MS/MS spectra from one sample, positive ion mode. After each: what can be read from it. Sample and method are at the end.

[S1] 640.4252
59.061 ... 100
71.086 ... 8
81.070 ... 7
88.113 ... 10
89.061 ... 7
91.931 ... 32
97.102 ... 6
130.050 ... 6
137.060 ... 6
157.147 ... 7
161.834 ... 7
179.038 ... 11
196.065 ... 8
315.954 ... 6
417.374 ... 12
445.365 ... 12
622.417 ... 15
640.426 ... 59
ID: Precursor loses H2O to 622.417. Small ions: 130.050 C5H8NO3+, 97.102 C7H13+, 89.061 C4H9O2+, 88.113 C5H14N+, 81.070 C6H9+, 71.086 C5H11+, 59.061 C2H7N2+. No formula scored well. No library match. Elutes at 479 s.

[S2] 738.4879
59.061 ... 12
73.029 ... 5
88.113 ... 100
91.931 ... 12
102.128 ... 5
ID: Small ions: 102.128 C6H16N+, 88.113 C5H14N+, 73.029 C3H5O2+, 59.061 C2H7N2+. No formula scored well. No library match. Elutes at 500 s.

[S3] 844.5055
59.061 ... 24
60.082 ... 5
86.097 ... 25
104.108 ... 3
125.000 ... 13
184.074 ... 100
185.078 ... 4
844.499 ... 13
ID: Small ions: 86.097 C5H12N+, 60.082 C3H10N+, 59.061 C2H7N2+. No formula scored well. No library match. Elutes at 503 s.

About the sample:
Species: Homo sapiens
Mass spectrometer: Q-Exactive
Preparation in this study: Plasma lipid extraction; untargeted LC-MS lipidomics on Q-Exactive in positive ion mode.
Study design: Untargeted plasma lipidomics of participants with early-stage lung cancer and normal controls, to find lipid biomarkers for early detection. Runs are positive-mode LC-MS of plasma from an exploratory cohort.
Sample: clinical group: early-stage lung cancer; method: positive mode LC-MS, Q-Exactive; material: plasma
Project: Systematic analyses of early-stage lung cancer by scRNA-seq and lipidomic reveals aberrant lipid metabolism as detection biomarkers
